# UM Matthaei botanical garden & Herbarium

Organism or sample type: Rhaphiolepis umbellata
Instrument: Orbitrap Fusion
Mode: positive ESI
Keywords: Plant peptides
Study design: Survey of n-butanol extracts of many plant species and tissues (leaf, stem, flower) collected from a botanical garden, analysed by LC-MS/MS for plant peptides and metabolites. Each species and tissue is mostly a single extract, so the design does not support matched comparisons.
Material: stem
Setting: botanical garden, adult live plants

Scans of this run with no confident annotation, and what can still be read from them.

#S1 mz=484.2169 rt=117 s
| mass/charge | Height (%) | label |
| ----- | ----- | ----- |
| 82.066 | 6 | C5H8N+ |
| 112.889 | 5 |  |
| 117.024 | 6 |  |
| 121.065 | 100 | C8H9O+ |
| 128.071 | 24 | C6H10NO2+ |
| 138.091 | 73 | C8H12NO+ |
| 157.045 | 6 |  |
| 202.006 | 5 |  |
| 474.734 | 6 |  |
What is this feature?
Ion formula probably C23H34NO10+. Another ion of the same compound would help confirm this.

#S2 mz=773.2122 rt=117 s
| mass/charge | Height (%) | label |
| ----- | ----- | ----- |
| 71.050 | 6 | C4H7O+ |
| 85.029 | 11 | C4H5O2+ |
| 303.049 | 100 | C15H11O7+ |
| 465.102 | 26 | C21H21O12+ |
What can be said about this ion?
C33H41O21+; most likely C33H40O21 as [M+H]+. No structure assigned. Class: Flavonoids.
Possible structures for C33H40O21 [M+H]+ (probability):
CC1OC(OC2C(Oc3c(-c4ccc(O)c(O)c4)oc4cc(OC5OC(CO)C(O)C(O)C5O)cc(O)c4c3=O)OC(CO)C(O)C2O)C(O)C(O)C1O 8%
CC1OC(OCC2OC(Oc3c(-c4ccc(O)cc4)oc4cc(O)c(OC5OC(CO)C(O)C(O)C5O)c(O)c4c3=O)C(O)C(O)C2O)C(O)C(O)C1O 4%
CC1OC(OCC2OC(Oc3cc(O)c4c(=O)c(OC5OC(CO)C(O)C(O)C5O)c(-c5ccc(O)c(O)c5)oc4c3)C(O)C(O)C2O)C(O)C(O)C1O 3%
none of these 85%

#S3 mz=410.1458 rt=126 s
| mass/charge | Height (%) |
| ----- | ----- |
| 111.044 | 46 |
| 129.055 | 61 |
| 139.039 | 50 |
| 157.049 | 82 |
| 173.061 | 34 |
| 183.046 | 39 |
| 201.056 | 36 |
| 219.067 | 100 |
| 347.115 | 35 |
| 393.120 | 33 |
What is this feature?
Precursor loses NH3 to 393.120. Fragments with one fitting formula: 157.049 C7H9O4+, 139.039 C7H7O3+, 129.055 C6H9O3+, 111.044 C6H7O2+.

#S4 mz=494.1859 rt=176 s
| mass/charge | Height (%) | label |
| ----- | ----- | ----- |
| 57.034 | 6 | C3H5O+ |
| 71.050 | 48 | C4H7O+ |
| 75.045 | 5 | C3H7O2+ |
| 85.029 | 100 | C4H5O2+ |
| 111.044 | 7 | C6H7O2+ |
| 129.054 | 89 | C6H9O3+ |
| 147.065 | 24 | C6H11O4+ |
| 151.039 | 6 | C8H7O3+ |
| 164.091 | 7 | C6H14NO4+ |
| 169.049 | 21 | C8H9O4+ |
What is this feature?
Tentatively COc1cc(C(=O)O)ccc1OC1OC(CO)C(O)C(O)C1OC1OC(C)C(O)C(O)C1O or a related isomer (C20H28O13, [M+NH4]+).

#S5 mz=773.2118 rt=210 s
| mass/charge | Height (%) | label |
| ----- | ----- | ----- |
| 71.050 | 7 | C4H7O+ |
| 85.029 | 13 | C4H5O2+ |
| 129.054 | 4 | C6H9O3+ |
| 303.049 | 100 | C15H11O7+ |
| 465.101 | 19 |  |
| 765.157 | 4 |  |
Which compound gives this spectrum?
C33H41O21+; most likely C33H40O21 as [M+H]+. No structure assigned.
Possible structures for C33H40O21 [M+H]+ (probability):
CC1OC(OC2C(Oc3c(-c4ccc(O)c(O)c4)oc4cc(OC5OC(CO)C(O)C(O)C5O)cc(O)c4c3=O)OC(CO)C(O)C2O)C(O)C(O)C1O 8%
CC1OC(OCC2OC(Oc3c(-c4ccc(O)cc4)oc4cc(O)c(OC5OC(CO)C(O)C(O)C5O)c(O)c4c3=O)C(O)C(O)C2O)C(O)C(O)C1O 4%
CC1OC(OCC2OC(Oc3cc(O)c4c(=O)c(OC5OC(CO)C(O)C(O)C5O)c(-c5ccc(O)c(O)c5)oc4c3)C(O)C(O)C2O)C(O)C(O)C1O 3%
none of these 85%

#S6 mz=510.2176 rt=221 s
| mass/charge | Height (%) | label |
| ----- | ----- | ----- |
| 69.034 | 10 | C4H5O+ |
| 71.050 | 14 | C4H7O+ |
| 85.029 | 32 | C4H5O2+ |
| 129.055 | 18 | C6H9O3+ |
| 147.065 | 9 | C6H11O4+ |
| 153.054 | 8 | C8H9O3+ |
| 185.081 | 100 | C9H13O4+ |
| 197.081 | 7 | C10H13O4+ |
| 277.106 | 15 | C15H17O5+ |
| 337.389 | 8 |  |
What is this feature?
Tentatively COc1cc(OC2OC(CO)C(O)C(O)C2OC2OC(C)C(O)C(O)C2O)cc(OC)c1OC or a related isomer (C21H32O13, [M+NH4]+).

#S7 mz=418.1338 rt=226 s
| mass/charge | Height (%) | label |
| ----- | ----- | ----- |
| 85.029 | 74 | C4H5O2+ |
| 97.029 | 37 | C5H5O2+ |
| 105.018 | 62 | C3H5O4+ |
| 109.029 | 21 | C6H5O2+ |
| 127.039 | 99 | C6H7O3+ |
| 145.049 | 78 | C6H9O4+ |
| 159.029 | 26 | C6H7O5+ |
| 231.050 | 32 | C9H11O7+ (C8H13NO4 lost) |
| 337.397 | 26 |  |
| 377.083 | 100 |  |
What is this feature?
C17H24NO11+; most likely C17H20O11 as [M+NH4]+. No structure assigned.

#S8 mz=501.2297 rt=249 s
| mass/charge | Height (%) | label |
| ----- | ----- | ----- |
| 201.037 | 6 | C6H10NaO6+ |
| 317.083 | 3 | C11H18NaO9+ (C11H20O2 lost) |
| 347.095 | 56 | C12H20NaO10+ (C10H18O lost) |
| 349.110 | 16 | C12H22NaO10+ (C10H16O lost) |
| 501.230 | 100 | precursor |
Identity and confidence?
C22H38NaO11+; most likely C22H38O11 as [M+Na]+. No structure assigned.

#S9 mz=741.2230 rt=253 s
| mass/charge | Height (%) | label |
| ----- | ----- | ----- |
| 71.050 | 6 | C4H7O+ |
| 85.029 | 16 | C4H5O2+ |
| 129.055 | 10 | C6H9O3+ |
| 287.054 | 100 | C15H11O6+ |
What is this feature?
Tentatively CC1OC(Oc2c(-c3ccc(O)cc3)oc3cc(OC4OC(CO)C(O)C(O)C4OC4OC(C)C(O)C(O)C4O)cc(O)c3c2=O)C(O)C(O)C1O or a related isomer (C33H40O19, [M+H]+).
Possible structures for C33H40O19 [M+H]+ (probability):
Kaempferol-3-Glucoside-2''-Rhamnoside-7-Rhamnoside, CC1OC(Oc2cc(O)c3c(=O)c(OC4OC(CO)C(O)C(O)C4OC4OC(C)C(O)C(O)C4O)c(-c4ccc(O)cc4)oc3c2)C(O)C(O)C1O 16%
CC1OC(Oc2cc(O)c3c(=O)c(OC4OC(C)C(O)C(O)C4OC4OC(CO)C(O)C(O)C4O)c(-c4ccc(O)cc4)oc3c2)C(O)C(O)C1O 10%
CC1OC(Oc2c(-c3ccc(O)cc3)oc3cc(OC4OC(CO)C(O)C(O)C4OC4OC(C)C(O)C(O)C4O)cc(O)c3c2=O)C(O)C(O)C1O 9%
CC1OC(Oc2cc(O)c3c(=O)c(OC4OC(C)C(OC5OC(CO)C(O)C(O)C5O)C(O)C4O)c(-c4ccc(O)cc4)oc3c2)C(O)C(O)C1O 8%
none of these 57%

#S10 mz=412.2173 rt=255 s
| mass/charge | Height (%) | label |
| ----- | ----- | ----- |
| 69.034 | 13 | C4H5O+ |
| 73.029 | 16 | C3H5O2+ |
| 85.029 | 43 | C4H5O2+ |
| 87.044 | 29 | C4H7O2+ |
| 97.029 | 45 | C5H5O2+ |
| 115.039 | 100 | C5H7O3+ |
| 127.039 | 19 | C6H7O3+ |
| 133.049 | 87 | C5H9O4+ |
| 145.049 | 49 | C6H9O4+ |
| 163.060 | 12 | C6H11O5+ |
Which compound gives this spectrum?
Tentatively CC(C)=CCCOC1OC(COC2OCC(O)(CO)C2O)C(O)C(O)C1O or a related isomer (C17H30O10, [M+NH4]+).

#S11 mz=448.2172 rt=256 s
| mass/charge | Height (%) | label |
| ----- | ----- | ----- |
| 57.034 | 5 |  |
| 71.050 | 49 | C4H7O+ |
| 75.045 | 6 | C3H7O2+ |
| 85.029 | 100 | C4H5O2+ |
| 111.044 | 6 | C6H7O2+ |
| 127.039 | 11 | C6H7O3+ |
| 129.055 | 79 | C6H9O3+ |
| 145.049 | 14 | C6H9O4+ |
| 147.065 | 33 | C6H11O4+ |
| 164.092 | 10 | C6H14NO4+ |
Which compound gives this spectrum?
Tentatively CC1OC(OC2C(O)C(CO)OC(OCCc3ccccc3)C2O)C(O)C(O)C1O or a related isomer (C20H30O10, [M+NH4]+).
Possible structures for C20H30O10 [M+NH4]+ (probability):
2-Phenylethyl D-rutinoside, CC1OC(OCC2OC(OCCc3ccccc3)C(O)C(O)C2O)C(O)C(O)C1O 30%
CC1OC(OC2C(O)C(CO)OC(OCCc3ccccc3)C2O)C(O)C(O)C1O 5%
CC1OC(OC2C(OCCc3ccccc3)OC(CO)C(O)C2O)C(O)C(O)C1O 4%
none of these 61%

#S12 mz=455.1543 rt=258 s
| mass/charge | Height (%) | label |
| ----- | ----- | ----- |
| 111.044 | 4 | C6H7O2+ |
| 147.044 | 100 | C9H7O2+ |
| 293.101 | 39 | C15H17O6+ (C6H10O5 lost) |
| 329.120 | 8 |  |
What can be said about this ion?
Ion formula probably C21H27O11+.
Possible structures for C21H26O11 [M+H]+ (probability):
O=C(C=Cc1ccc(O)cc1)OC1C(O)C=CC(OC2OC(CO)C(O)C(O)C2O)C1O (in silico) 13%
none of these 87%

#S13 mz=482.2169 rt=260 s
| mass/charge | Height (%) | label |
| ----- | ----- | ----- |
| 97.029 | 8 | C5H5O2+ |
| 115.039 | 17 | C5H7O3+ |
| 123.044 | 15 | C7H7O2+ |
| 133.049 | 15 | C5H9O4+ |
| 135.117 | 13 | C10H15+ |
| 153.127 | 77 | C10H17O+ |
| 165.054 | 16 | C9H9O3+ |
| 193.086 | 100 | C11H13O3+ |
| 303.086 | 29 | C16H15O6+ (C11H17NO lost) |
| 345.133 | 43 | C19H21O6+ (C8H11NO lost) |
Best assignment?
Ion formula probably C27H32NO7+.

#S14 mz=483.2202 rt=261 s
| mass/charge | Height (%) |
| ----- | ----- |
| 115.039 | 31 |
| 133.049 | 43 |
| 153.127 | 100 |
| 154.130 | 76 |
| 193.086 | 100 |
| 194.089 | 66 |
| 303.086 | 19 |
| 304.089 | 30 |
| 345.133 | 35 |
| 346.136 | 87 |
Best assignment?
Fragments with one fitting formula: 153.127 C10H17O+, 133.049 C5H9O4+, 115.039 C5H7O3+.

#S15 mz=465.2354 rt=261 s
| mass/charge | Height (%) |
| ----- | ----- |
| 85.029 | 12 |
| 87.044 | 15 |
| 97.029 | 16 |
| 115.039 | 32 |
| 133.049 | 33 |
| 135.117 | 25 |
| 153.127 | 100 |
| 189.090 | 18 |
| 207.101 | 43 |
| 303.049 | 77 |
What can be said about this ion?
Fragments with one fitting formula: 153.127 C10H17O+, 135.117 C10H15+, 133.049 C5H9O4+, 115.039 C5H7O3+, 97.029 C5H5O2+, 87.044 C4H7O2+.

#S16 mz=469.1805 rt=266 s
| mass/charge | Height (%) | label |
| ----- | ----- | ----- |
| 81.034 | 15 | C5H5O+ |
| 191.081 | 70 | C10H11N2O2+ |
| 289.118 | 21 | C15H17N2O4+ (C6H12O6 lost) |
| 307.128 | 100 | C15H19N2O5+ (C6H10O5 lost) |
| 325.139 | 91 | C15H21N2O6+ (C6H8O4 lost) |
| 331.128 | 18 | C17H19N2O5+ (C4H10O5 lost) |
| 349.139 | 15 | C17H21N2O6+ (C4H8O4 lost) |
| 415.147 | 25 | C18H25NO10+• |
| 433.159 | 25 | C21H25N2O8+ (2 H2O lost) |
| 451.170 | 20 | C21H27N2O9+ (H2O lost) |
Annotation?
Ion formula probably C21H29N2O10+.

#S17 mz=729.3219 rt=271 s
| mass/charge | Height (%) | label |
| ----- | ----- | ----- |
| 74.025 | 5 |  |
| 122.046 | 6 |  |
| 127.865 | 7 |  |
| 139.039 | 11 | C7H7O3+ |
| 367.201 | 8 | C22H27N2O3+ |
| 369.181 | 13 | C21H25N2O4+ |
| 520.511 | 7 |  |
| 546.404 | 6 |  |
| 567.269 | 8 | C31H39N2O8+ (C6H10O5 lost) |
| 729.321 | 100 | precursor |
Best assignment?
Ion formula probably C37H49N2O13+. A better scan would help confirm this.

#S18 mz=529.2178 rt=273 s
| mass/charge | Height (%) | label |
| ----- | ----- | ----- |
| 165.054 | 5 | C9H9O3+ |
| 265.097 | 27 | C16H13N2O2+ |
| 297.123 | 27 | C17H17N2O3+ |
| 335.136 | 6 |  |
| 349.153 | 15 |  |
| 367.165 | 93 | C21H23N2O4+ (C6H10O5 lost) |
| 529.215 | 100 | precursor |
Which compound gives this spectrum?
Tentatively 3,4-dehydro-strictosidine, C=CC1C(OC2OC(CO)C(O)C(O)C2O)OC=C(C(=O)OC)C1CC1=NCCc2c1[nH]c1ccccc21 or a related isomer (C27H32N2O9, [M+H]+).
Possible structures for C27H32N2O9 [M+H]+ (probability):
3,4-dehydro-strictosidine, C=CC1C(OC2OC(CO)C(O)C(O)C2O)OC=C(C(=O)OC)C1CC1=NCCc2c1[nH]c1ccccc21 40%
C=CC1C(O)OC=C(C(=O)OC)C1CC1=NCCc2c1n(C1OC(CO)C(O)C(O)C1O)c1ccccc21 (in silico) 3%
none of these 57%

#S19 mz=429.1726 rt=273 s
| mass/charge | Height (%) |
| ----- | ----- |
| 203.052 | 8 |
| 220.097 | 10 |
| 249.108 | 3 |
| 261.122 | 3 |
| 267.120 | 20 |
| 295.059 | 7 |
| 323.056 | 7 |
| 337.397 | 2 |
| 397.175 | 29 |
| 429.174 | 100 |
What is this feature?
Composition C18H30NaO10+; not identified further. A better scan would help confirm this.

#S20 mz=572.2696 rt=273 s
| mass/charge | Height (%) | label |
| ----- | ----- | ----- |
| 163.075 | 21 | C10H11O2+ |
| 167.070 | 100 | C9H11O3+ |
| 179.070 | 6 | C10H11O3+ |
| 181.086 | 9 | C10H13O3+ |
| 193.086 | 34 | C11H13O3+ |
| 233.117 | 7 | C14H17O3+ |
| 237.112 | 9 | C13H17O4+ |
| 355.153 | 24 |  |
| 387.179 | 16 |  |
| 405.191 | 32 | C22H29O7+ (C5H13NO5 lost) |
Identity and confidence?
Tentatively Ssioriside, COc1cc(CC(CO)C(COC2OCC(O)C(O)C2O)Cc2cc(OC)c(O)c(OC)c2)cc(OC)c1O or a related isomer (C27H38O12, [M+NH4]+).
Possible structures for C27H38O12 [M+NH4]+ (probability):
Ssioriside, COc1cc(CC(CO)C(COC2OCC(O)C(O)C2O)Cc2cc(OC)c(O)c(OC)c2)cc(OC)c1O 67%
none of these 33%

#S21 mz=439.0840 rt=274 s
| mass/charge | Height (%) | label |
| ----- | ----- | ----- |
| 159.006 | 5 | C7H4NaO3+ |
| 191.031 | 21 | C8H8NaO4+ |
| 227.052 | 9 | C8H12NaO6+ |
| 271.042 | 20 | C9H12NaO8+ (C8H8O4 lost) |
| 308.154 | 3 |  |
| 340.775 | 2 |  |
| 363.071 | 11 | C17H15O9+ (H5NaO3 lost) |
| 395.095 | 13 | C16H20NaO10+ (CO2 lost) |
| 407.058 | 11 | C16H16NaO11+ (CH4O lost) |
| 439.084 | 100 | precursor |
Which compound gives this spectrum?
C17H20NaO12+; most likely C17H20O12 as [M+Na]+. No structure assigned.

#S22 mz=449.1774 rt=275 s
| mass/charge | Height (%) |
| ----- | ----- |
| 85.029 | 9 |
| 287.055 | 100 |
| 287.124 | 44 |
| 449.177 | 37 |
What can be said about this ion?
C21H30NaO9+; most likely C21H30O9 as [M+Na]+. No structure assigned.

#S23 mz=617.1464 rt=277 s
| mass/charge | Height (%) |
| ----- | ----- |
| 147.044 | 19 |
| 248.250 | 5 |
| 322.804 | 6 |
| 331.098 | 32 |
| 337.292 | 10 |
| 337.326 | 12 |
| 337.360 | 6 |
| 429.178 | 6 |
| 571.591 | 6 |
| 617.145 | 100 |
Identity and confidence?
Ion formula probably C27H30NaO15+.

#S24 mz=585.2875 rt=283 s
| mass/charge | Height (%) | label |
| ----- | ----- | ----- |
| 163.170 | 3 |  |
| 191.111 | 3 |  |
| 201.036 | 4 | C6H10NaO6+ |
| 254.174 | 3 |  |
| 261.181 | 4 |  |
| 272.062 | 4 |  |
| 284.792 | 3 |  |
| 347.094 | 37 | C12H20NaO10+ |
| 349.111 | 16 | C12H22NaO10+ |
| 585.287 | 100 | precursor |
Annotation?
C27H46NaO12+; most likely C27H46O12 as [M+Na]+. No structure assigned. Class: Prenol lipids. A better scan would help confirm this.

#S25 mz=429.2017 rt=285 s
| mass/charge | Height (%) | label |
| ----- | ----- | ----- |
| 218.081 | 2 | C12H12NO3+ |
| 220.096 | 12 | C12H14NO3+ |
| 261.123 | 3 | C14H17N2O3+ (C9H12O3 lost) |
| 295.060 | 2 |  |
| 323.054 | 2 |  |
| 353.149 | 2 | C20H21N2O4+ (C3H8O2 lost) |
| 369.180 | 2 | C21H25N2O4+ (C2H4O2 lost) |
| 397.175 | 39 | C22H25N2O5+ (CH4O lost) |
| 429.201 | 100 | precursor |
Which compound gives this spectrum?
Likely Carapanaubine, COC(=O)C1=COC(C)C2CN3CCC4(C(=O)Nc5cc(OC)c(OC)cc54)C3CC12 or a close isomer (C23H28N2O6, [M+H]+). Class: Indoles and derivatives.
Possible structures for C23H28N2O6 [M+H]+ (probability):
Carapanaubine, COC(=O)C1=COC(C)C2CN3CCC4(C(=O)Nc5cc(OC)c(OC)cc54)C3CC12 34%
Isomajdine, COC(=O)C1=COC(C)C2CN3CCC4(C(=O)Nc5c4ccc(OC)c5OC)C3CC12 25%
none of these 41%

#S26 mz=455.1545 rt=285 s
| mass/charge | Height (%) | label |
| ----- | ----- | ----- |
| 83.050 | 5 | C5H7O+ |
| 111.044 | 6 | C6H7O2+ |
| 147.044 | 100 | C9H7O2+ |
| 293.101 | 37 | C15H17O6+ (C6H10O5 lost) |
Which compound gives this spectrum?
Ion formula probably C21H27O11+.
Possible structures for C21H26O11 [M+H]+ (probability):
O=C(C=Cc1ccc(O)cc1)OC1C(O)C=CC(OC2OC(CO)C(O)C(O)C2O)C1O (in silico) 13%
none of these 87%

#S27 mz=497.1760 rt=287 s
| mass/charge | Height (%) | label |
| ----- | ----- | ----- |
| 69.070 | 10 | C5H9+ |
| 150.055 | 41 | C8H8NO2+ |
| 218.117 | 12 | C13H16NO2+ |
| 234.111 | 6 | C13H16NO3+ |
| 246.112 | 13 | C14H16NO3+ |
| 289.118 | 11 | C15H17N2O4+ |
| 295.058 | 8 |  |
| 317.113 | 28 | C16H17N2O5+ (C6H12O6 lost) |
| 323.055 | 20 |  |
| 335.123 | 100 | C16H19N2O6+ (C6H10O5 lost) |
What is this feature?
C22H29N2O11+; most likely C22H28N2O11 as [M+H]+. No structure assigned.

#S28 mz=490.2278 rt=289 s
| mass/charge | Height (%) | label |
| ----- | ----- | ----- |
| 57.034 | 5 | C3H5O+ |
| 71.050 | 50 | C4H7O+ |
| 75.044 | 5 | C3H7O2+ |
| 85.029 | 100 | C4H5O2+ |
| 129.055 | 84 | C6H9O3+ |
| 147.065 | 25 | C6H11O4+ |
| 164.092 | 7 | C6H14NO4+ |
| 165.091 | 12 | C10H13O2+ |
| 285.292 | 4 |  |
| 337.418 | 7 |  |
Annotation?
Tentatively Eugenol rutinoside, C=CCc1ccc(OC2OC(COC3OC(C)C(O)C(O)C3O)C(O)C(O)C2O)c(OC)c1 or a related isomer (C22H32O11, [M+NH4]+).
Possible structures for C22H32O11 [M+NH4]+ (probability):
Eugenol rutinoside, C=CCc1ccc(OC2OC(COC3OC(C)C(O)C(O)C3O)C(O)C(O)C2O)c(OC)c1 35%
none of these 65%

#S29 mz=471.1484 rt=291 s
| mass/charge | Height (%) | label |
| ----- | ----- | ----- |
| 111.044 | 4 | C6H7O2+ |
| 131.034 | 9 | C5H7O4+ |
| 163.039 | 100 | C9H7O3+ |
| 295.059 | 18 |  |
| 309.096 | 59 | C15H17O7+ (C6H10O5 lost) |
| 323.054 | 29 | C18H11O6+ (C3H16O6 lost) |
Which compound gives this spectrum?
Ion formula probably C21H27O12+.

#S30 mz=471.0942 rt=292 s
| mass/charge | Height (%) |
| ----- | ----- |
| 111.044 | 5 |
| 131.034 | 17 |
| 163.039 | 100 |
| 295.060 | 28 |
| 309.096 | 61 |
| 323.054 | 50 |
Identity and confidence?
Tentative formulas, best first: C20H23O11S+ 0.59. If right, neutral C20H22O11S, [M+H]+. Assuming C20H23O11S+: assigned ions: 323.054 C18H11O6+, 309.096 C15H17O7+, 295.060 C17H11O5+, 163.039 C9H7O3+, 131.034 C5H7O4+, 111.044 C6H7O2+.
